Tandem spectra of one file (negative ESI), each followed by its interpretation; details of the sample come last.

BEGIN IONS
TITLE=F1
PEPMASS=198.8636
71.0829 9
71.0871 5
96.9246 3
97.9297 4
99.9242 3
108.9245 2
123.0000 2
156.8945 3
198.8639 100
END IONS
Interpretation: Reads as inorganic or metal-containing ion. This scan alone may not settle the call. (p = 0.78). Elutes at 8.2 min. CE 21.5.

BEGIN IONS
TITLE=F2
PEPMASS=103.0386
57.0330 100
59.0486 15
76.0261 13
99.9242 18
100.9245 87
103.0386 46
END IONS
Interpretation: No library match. No confident formula. Precursor loses CH2O2 to 57.0330. The spectrum may be mixed. Elutes at 8.2 min. CE 21.5.

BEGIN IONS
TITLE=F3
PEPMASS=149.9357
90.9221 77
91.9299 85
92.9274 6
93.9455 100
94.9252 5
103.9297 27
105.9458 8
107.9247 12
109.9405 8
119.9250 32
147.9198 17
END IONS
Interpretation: Reads as inorganic or metal-containing ion. (p = 0.80). Elutes at 8.2 min. CE 21.5.

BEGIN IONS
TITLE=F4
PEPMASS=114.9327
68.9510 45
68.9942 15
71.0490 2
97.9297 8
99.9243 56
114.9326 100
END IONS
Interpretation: Reads as inorganic or metal-containing ion. (p = 0.80). Elutes at 8.2 min. CE 21.5.

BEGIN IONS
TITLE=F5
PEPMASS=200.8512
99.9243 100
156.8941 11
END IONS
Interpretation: Reads as inorganic or metal-containing ion. This scan alone may not settle the call. (p = 0.78) The spectrum may be mixed. Elutes at 8.2 min. CE 21.5.

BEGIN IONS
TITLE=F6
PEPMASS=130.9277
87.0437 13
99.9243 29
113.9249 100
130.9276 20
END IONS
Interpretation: Reads as inorganic or metal-containing ion. (p = 0.80). Elutes at 8.2 min. CE 21.5.

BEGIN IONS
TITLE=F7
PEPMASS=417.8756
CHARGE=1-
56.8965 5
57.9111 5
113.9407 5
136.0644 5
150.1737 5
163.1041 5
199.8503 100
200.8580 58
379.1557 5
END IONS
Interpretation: Reads as inorganic or metal-containing ion. (p = 0.80). Elutes at 8.2 min. CE 21.5.

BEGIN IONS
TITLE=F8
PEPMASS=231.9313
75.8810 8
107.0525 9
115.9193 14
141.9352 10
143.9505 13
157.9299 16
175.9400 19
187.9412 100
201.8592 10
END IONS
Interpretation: Reads as inorganic or metal-containing ion. (p = 0.80). Elutes at 8.2 min. CE 21.5.

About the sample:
Organism: Solanum lycopersicum
Mass spectrometer: Thermo Q Exactive Plus Orbitrap
Study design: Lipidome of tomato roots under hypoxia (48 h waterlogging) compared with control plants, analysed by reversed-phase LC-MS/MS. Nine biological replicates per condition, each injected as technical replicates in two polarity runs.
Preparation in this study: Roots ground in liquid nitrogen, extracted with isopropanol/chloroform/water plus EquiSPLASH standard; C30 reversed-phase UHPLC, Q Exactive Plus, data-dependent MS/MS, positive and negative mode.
Sample metadata: strain: Moneymaker; extract: isopropanol/chloroform/methanol lipid extraction; material: roots; treatment: control (no waterlogging); method: C30 reversed phase, negative mode
Title: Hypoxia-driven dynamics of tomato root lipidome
